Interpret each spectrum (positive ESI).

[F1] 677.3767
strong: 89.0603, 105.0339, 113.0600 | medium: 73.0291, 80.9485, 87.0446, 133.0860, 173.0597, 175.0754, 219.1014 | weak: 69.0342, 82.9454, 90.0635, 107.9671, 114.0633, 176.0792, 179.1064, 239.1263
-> Fragments with one fitting formula: 113.0600 C6H9O2+, 89.0603 C4H9O2+, 87.0446 C4H7O2+, 73.0291 C3H5O2+, 69.0342 C4H5O+. Often a marker: 89.0603 (polyethylene glycol unit); isomers are possible. Elutes at 11.2 min.

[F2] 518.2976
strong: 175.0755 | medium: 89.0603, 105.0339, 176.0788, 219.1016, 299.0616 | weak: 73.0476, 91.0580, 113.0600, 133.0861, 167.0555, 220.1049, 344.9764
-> Fragments with one fitting formula: 89.0603 C4H9O2+. Often a marker: 89.0603 (polyethylene glycol unit); isomers are possible. Elutes at 11.3 min.

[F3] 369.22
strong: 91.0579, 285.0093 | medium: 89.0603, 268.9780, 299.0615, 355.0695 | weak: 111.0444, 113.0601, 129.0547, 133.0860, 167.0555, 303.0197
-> Likely siloxane background ion. Elutes at 11.3 min.

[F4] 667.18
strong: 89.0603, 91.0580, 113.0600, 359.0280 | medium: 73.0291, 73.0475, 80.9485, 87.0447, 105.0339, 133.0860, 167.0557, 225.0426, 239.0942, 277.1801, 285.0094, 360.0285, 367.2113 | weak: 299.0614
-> Fragments with one fitting formula: 113.0600 C6H9O2+, 89.0603 C4H9O2+, 87.0447 C4H7O2+, 73.0291 C3H5O2+. Often a marker: 89.0603 (polyethylene glycol unit); isomers are possible. Elutes at 11.3 min.

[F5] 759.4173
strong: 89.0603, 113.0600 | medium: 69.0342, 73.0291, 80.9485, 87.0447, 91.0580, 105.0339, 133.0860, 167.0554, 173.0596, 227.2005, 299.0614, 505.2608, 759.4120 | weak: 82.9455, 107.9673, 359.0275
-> Fragments with one fitting formula: 113.0600 C6H9O2+, 89.0603 C4H9O2+, 87.0447 C4H7O2+, 73.0291 C3H5O2+, 69.0342 C4H5O+. Often a marker: 89.0603 (polyethylene glycol unit); isomers are possible. Elutes at 11.3 min.

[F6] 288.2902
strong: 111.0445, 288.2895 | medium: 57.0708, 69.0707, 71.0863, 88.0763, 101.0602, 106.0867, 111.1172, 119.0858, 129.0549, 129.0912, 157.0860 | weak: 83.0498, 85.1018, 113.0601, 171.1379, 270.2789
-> Fragments with one fitting formula: 106.0867 C4H12NO2+, 88.0763 C4H10NO+, 85.1018 C6H13+, 83.0498 C5H7O+, 71.0863 C5H11+, 69.0707 C5H9+. Elutes at 11.3 min.

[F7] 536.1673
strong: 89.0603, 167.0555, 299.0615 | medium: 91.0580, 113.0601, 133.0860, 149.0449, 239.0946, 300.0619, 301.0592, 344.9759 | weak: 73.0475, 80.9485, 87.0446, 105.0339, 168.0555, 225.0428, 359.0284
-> Likely siloxane background ion. Elutes at 11.3 min.

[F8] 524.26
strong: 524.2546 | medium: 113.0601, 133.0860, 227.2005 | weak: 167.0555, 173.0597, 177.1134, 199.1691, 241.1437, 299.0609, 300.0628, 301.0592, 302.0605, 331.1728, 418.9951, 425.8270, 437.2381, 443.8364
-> Fragments with one fitting formula: 113.0601 C6H9O2+. Elutes at 11.3 min.

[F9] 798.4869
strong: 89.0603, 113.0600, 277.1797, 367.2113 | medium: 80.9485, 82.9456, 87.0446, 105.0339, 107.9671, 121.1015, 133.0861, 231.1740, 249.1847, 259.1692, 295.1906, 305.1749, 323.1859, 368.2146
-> Fragments with one fitting formula: 121.1015 C9H13+, 113.0600 C6H9O2+, 89.0603 C4H9O2+, 87.0446 C4H7O2+. Often a marker: 89.0603 (polyethylene glycol unit); isomers are possible. Elutes at 11.3 min.

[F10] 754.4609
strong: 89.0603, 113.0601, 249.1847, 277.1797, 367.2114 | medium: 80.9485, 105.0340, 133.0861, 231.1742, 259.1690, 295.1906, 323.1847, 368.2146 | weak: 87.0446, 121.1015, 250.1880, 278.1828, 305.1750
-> Fragments with one fitting formula: 121.1015 C9H13+, 113.0601 C6H9O2+, 89.0603 C4H9O2+, 87.0446 C4H7O2+. Often a marker: 89.0603 (polyethylene glycol unit); isomers are possible. Elutes at 11.3 min.

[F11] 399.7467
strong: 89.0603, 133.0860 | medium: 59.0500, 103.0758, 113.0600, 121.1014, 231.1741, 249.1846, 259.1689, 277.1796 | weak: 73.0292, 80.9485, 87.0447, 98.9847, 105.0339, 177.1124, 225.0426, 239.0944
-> Fragments with one fitting formula: 121.1014 C9H13+, 113.0600 C6H9O2+, 103.0758 C5H11O2+, 89.0603 C4H9O2+, 87.0447 C4H7O2+, 73.0292 C3H5O2+, 59.0500 C3H7O+. Often a marker: 89.0603 (polyethylene glycol unit); isomers are possible. Elutes at 11.3 min.

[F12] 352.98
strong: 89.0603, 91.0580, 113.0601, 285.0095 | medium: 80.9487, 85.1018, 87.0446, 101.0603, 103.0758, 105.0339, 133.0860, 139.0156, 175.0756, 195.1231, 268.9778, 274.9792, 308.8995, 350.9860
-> Fragments with one fitting formula: 113.0601 C6H9O2+, 103.0758 C5H11O2+, 101.0603 C5H9O2+, 89.0603 C4H9O2+, 87.0446 C4H7O2+, 85.1018 C6H13+. Often a marker: 89.0603 (polyethylene glycol unit); isomers are possible. Elutes at 11.3 min.

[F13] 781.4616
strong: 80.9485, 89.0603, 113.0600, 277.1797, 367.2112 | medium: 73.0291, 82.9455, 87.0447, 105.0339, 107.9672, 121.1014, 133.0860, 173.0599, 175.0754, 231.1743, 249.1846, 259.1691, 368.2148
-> Fragments with one fitting formula: 121.1014 C9H13+, 113.0600 C6H9O2+, 89.0603 C4H9O2+, 87.0447 C4H7O2+, 73.0291 C3H5O2+. Often a marker: 89.0603 (polyethylene glycol unit); isomers are possible. Elutes at 11.3 min.

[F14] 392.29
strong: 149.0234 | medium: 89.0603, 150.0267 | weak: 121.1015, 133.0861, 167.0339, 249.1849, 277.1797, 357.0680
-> Fragments with one fitting formula: 89.0603 C4H9O2+. Often a marker: 89.0603 (polyethylene glycol unit); isomers are possible. Elutes at 11.3 min.

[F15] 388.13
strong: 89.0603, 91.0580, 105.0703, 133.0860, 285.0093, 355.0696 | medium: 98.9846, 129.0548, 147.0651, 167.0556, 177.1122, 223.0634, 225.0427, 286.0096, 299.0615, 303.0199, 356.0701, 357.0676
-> Fragments with one fitting formula: 129.0548 C6H9O3+, 105.0703 C8H9+, 89.0603 C4H9O2+. Often a marker: 89.0603 (polyethylene glycol unit); isomers are possible. Elutes at 11.3 min.

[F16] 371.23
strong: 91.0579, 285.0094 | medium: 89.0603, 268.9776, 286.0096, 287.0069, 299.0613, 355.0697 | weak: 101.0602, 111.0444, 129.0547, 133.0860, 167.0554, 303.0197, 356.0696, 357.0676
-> Likely siloxane background ion. Elutes at 11.4 min.

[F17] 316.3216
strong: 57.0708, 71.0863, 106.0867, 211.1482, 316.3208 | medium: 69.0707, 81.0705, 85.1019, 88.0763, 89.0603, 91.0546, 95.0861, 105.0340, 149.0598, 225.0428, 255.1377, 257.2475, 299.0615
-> Fragments with one fitting formula: 106.0867 C4H12NO2+, 95.0861 C7H11+, 91.0546 C7H7+, 89.0603 C4H9O2+, 88.0763 C4H10NO+, 85.1019 C6H13+, 81.0705 C6H9+, 71.0863 C5H11+, 69.0707 C5H9+. Often a marker: 91.0546 (benzyl or tropylium), 89.0603 (polyethylene glycol unit); isomers are possible. Elutes at 11.4 min.

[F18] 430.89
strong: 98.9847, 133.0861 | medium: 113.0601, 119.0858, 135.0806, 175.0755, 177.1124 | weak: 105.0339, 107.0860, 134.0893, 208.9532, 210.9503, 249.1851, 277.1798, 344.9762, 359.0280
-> Fragments with one fitting formula: 119.0858 C9H11+, 113.0601 C6H9O2+. Elutes at 11.4 min.

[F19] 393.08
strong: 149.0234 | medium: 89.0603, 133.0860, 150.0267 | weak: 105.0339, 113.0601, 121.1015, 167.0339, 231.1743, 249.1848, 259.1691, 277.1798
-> Fragments with one fitting formula: 113.0601 C6H9O2+, 89.0603 C4H9O2+. Often a marker: 89.0603 (polyethylene glycol unit); isomers are possible. Elutes at 11.4 min.

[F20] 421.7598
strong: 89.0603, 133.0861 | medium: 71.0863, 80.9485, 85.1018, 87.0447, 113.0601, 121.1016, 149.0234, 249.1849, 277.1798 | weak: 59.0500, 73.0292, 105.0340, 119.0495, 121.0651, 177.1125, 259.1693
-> Fragments with one fitting formula: 121.1016 C9H13+, 121.0651 C8H9O+, 113.0601 C6H9O2+, 89.0603 C4H9O2+, 87.0447 C4H7O2+, 85.1018 C6H13+, 73.0292 C3H5O2+, 71.0863 C5H11+, 59.0500 C3H7O+. Often a marker: 89.0603 (polyethylene glycol unit); isomers are possible. Elutes at 11.4 min.

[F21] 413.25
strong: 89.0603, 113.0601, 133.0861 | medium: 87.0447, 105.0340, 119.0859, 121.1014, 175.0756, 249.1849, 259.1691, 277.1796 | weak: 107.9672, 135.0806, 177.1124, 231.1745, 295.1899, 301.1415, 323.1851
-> Fragments with one fitting formula: 121.1014 C9H13+, 119.0859 C9H11+, 113.0601 C6H9O2+, 89.0603 C4H9O2+, 87.0447 C4H7O2+. Often a marker: 89.0603 (polyethylene glycol unit); isomers are possible. Elutes at 11.4 min.

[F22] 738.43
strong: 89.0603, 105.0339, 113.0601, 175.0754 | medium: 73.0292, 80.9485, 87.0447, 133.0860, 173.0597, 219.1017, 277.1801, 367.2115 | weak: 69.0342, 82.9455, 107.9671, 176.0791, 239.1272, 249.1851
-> Fragments with one fitting formula: 113.0601 C6H9O2+, 89.0603 C4H9O2+, 87.0447 C4H7O2+, 73.0292 C3H5O2+, 69.0342 C4H5O+. Often a marker: 89.0603 (polyethylene glycol unit); isomers are possible. Elutes at 11.4 min.

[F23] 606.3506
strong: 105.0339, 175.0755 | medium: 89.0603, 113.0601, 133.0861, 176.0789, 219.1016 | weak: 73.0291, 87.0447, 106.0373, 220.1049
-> Fragments with one fitting formula: 113.0601 C6H9O2+, 89.0603 C4H9O2+. Often a marker: 89.0603 (polyethylene glycol unit); isomers are possible. Elutes at 11.4 min.

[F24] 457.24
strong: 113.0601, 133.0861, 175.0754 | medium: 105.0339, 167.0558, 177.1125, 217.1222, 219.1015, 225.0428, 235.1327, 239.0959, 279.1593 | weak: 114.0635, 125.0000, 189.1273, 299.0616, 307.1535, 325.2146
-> Fragments with one fitting formula: 113.0601 C6H9O2+. Elutes at 11.4 min.

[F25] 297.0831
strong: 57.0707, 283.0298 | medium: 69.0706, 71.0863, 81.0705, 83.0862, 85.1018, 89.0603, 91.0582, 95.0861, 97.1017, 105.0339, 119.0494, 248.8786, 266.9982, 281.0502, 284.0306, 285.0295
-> Fragments with one fitting formula: 95.0861 C7H11+, 89.0603 C4H9O2+, 85.1018 C6H13+, 83.0862 C6H11+, 81.0705 C6H9+, 71.0863 C5H11+, 69.0706 C5H9+. Often a marker: 89.0603 (polyethylene glycol unit); isomers are possible. Elutes at 11.4 min.

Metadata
Source: Entotheonella (enriched from Theonella swinhoei)
Instrument: Q Exactive
Dataset: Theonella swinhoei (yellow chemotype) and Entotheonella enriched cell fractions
